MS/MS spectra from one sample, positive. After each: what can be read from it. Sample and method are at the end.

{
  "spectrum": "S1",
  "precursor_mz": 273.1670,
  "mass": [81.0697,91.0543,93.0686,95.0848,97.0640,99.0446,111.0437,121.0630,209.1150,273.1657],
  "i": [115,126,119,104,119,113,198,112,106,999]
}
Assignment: Fragments with one fitting formula: 95.0848 C7H11+, 91.0543 C7H7+, 81.0697 C6H9+. No confident formula. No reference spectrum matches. Retention time: 142 s.

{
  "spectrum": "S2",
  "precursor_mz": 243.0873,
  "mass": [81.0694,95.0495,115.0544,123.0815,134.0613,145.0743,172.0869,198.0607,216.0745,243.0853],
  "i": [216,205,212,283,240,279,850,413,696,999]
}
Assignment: [M+H]+ of C12H10N4O2; best candidate, uncertain: lumichrome, Cc1cc2nc3[nH]c(=O)[nH]c(=O)c3nc2cc1C. Retention time: 143 s.

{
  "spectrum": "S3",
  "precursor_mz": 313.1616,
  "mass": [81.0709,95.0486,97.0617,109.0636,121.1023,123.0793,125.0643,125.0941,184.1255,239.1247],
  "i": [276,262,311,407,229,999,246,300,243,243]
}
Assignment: Tentative composition C14H26NaO6+. The call may need more than this one scan. (p = 0.64). Retention time: 144 s.
Fragment ions: 239.1247: C11H20NaO4+ loss of C3H6O2; 125.0941: C6H14NaO+; 123.0793: C8H11O+; 109.0636: C7H9O+; 97.0617: C4H10NaO+; 95.0486: C6H7O+

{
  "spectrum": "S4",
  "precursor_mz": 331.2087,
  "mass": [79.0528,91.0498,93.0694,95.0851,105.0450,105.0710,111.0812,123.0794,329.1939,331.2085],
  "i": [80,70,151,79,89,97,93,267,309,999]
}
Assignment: Fragments with one fitting formula: 95.0851 C7H11+, 93.0694 C7H9+. No confident formula. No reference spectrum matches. Retention time: 145 s.

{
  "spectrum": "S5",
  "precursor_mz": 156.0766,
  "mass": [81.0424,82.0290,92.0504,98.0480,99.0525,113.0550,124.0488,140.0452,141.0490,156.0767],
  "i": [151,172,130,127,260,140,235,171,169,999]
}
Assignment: Ion C6H10N3O2+, likely [M+H]+ of C6H9N3O2; structure open. Retention time: 146 s.

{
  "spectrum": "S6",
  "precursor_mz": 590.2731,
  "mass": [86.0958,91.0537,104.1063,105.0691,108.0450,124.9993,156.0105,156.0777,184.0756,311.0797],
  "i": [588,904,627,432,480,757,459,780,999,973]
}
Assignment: Fragments with one fitting formula: 108.0450 C6H6NO+, 105.0691 C8H9+, 104.1063 C5H14NO+, 91.0537 C7H7+, 86.0958 C5H12N+. No confident formula. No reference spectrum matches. Retention time: 147 s.

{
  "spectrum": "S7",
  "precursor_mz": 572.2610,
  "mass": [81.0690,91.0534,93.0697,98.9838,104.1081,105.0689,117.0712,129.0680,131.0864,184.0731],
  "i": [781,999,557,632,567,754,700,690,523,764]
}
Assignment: Fragments with one fitting formula: 105.0689 C8H9+, 93.0697 C7H9+, 91.0534 C7H7+, 81.0690 C6H9+. No confident formula. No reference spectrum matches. Retention time: 147 s.

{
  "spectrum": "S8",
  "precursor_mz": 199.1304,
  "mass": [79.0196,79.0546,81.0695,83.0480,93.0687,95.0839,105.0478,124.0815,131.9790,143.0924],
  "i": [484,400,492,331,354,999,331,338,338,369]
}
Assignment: No confident formula. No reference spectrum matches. Retention time: 147 s.

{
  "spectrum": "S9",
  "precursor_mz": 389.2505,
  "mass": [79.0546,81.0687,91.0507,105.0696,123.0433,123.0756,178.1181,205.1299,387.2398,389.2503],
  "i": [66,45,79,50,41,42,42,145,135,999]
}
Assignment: Fragments with one fitting formula: 105.0696 C8H9+, 79.0546 C6H7+. No confident formula. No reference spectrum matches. Retention time: 148 s.

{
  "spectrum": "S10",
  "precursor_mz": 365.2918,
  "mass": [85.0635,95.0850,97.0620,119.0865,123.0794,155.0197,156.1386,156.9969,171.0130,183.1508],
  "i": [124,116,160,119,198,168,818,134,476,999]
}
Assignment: Composition C20H37N4O2+; not identified further. A better scan would help confirm this. Retention time: 149 s.

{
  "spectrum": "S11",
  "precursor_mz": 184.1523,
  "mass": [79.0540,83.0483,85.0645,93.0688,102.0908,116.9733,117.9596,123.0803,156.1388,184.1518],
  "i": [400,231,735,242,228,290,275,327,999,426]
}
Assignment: No confident formula. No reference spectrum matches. Retention time: 150 s.

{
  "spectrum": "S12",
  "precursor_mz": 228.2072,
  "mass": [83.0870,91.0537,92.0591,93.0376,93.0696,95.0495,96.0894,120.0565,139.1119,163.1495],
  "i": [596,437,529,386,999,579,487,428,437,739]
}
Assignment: Fragments with one fitting formula: 139.1119 C9H15O+. No confident formula. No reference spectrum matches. Retention time: 150 s.

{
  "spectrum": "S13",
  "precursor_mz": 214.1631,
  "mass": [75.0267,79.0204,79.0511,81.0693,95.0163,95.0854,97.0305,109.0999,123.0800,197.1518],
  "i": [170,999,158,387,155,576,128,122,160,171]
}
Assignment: Fragments with one fitting formula: 95.0854 C7H11+, 81.0693 C6H9+. No confident formula. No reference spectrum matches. Retention time: 150 s.

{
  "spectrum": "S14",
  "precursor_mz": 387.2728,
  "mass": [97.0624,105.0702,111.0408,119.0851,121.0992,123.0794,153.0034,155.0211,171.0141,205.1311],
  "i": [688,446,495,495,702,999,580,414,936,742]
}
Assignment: Composition C20H36N4NaO2+; not identified further. A better scan would help confirm this. (p = 0.94). Retention time: 151 s.
Fragment ions: 205.1311: C10H18N2NaO+; 123.0794: C8H11O+; 119.0851: C9H11+; 111.0408: C4H8NaO2+; 105.0702: C8H9+; 97.0624: C4H10NaO+

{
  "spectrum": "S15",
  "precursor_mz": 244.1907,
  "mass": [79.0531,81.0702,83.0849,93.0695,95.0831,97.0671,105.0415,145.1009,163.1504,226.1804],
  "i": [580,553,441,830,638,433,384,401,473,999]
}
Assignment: Composition C13H26NO3+; not identified further. Retention time: 151 s.

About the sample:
Organism or sample type: Mus musculus
Mass spectrometer: maXis
Run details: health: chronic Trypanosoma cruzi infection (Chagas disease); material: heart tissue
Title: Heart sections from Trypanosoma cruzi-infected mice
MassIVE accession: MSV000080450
